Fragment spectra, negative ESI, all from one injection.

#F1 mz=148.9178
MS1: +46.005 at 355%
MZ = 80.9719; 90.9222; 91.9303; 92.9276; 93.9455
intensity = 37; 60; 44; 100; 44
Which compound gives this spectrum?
Reads as inorganic or metal-containing ion. Confidence 0.80. It comes off at 21.5 min. Collision energy 21.5.

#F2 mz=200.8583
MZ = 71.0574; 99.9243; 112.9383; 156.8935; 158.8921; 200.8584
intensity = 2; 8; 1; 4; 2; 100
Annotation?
Reads as inorganic or metal-containing ion. Confidence 0.80. It comes off at 21.5 min. Collision energy 21.5.

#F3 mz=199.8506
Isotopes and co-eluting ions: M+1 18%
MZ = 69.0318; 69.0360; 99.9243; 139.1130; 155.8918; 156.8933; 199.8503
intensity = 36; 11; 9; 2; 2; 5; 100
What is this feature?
Reads as inorganic or metal-containing ion. This scan alone may not settle the call. Confidence 0.78. It comes off at 21.5 min. Collision energy 21.5.

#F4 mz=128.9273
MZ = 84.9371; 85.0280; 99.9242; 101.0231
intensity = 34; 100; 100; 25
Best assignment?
Reads as inorganic or metal-containing ion. This scan alone may not settle the call. Confidence 0.78. The spectrum may be mixed. It comes off at 21.5 min. Collision energy 21.5.

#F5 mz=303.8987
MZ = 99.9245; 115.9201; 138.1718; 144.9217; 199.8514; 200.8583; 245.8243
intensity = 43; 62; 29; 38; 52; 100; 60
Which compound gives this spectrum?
Reads as inorganic or metal-containing ion. Confidence 0.80. It comes off at 21.5 min. Collision energy 21.5.

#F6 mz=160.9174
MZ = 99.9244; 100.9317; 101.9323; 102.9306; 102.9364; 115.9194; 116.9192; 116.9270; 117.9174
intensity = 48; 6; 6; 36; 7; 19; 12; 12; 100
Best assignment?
Reads as inorganic or metal-containing ion. Confidence 0.80. The spectrum may be mixed. It comes off at 21.5 min. Collision energy 21.5.

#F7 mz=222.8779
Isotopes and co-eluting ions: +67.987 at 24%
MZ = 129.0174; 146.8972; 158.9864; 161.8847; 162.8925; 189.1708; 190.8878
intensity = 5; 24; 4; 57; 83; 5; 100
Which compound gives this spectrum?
Reads as inorganic or metal-containing ion. Confidence 0.80. It comes off at 21.5 min. Collision energy 21.5.

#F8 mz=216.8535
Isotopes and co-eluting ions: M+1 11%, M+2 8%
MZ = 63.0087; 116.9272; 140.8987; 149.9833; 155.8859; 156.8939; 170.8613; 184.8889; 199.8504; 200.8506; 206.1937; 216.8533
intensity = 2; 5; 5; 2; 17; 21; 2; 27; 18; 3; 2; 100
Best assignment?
Reads as inorganic or metal-containing ion. Confidence 0.80. It comes off at 21.5 min. Collision energy 21.5.

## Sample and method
Source: Solanum lycopersicum
Instrument: Thermo Q Exactive Plus Orbitrap
Material: roots
Treatment: control (no waterlogging)
Strain: Moneymaker
Extract: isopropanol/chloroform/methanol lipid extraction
Method: C30 reversed phase, negative mode
Run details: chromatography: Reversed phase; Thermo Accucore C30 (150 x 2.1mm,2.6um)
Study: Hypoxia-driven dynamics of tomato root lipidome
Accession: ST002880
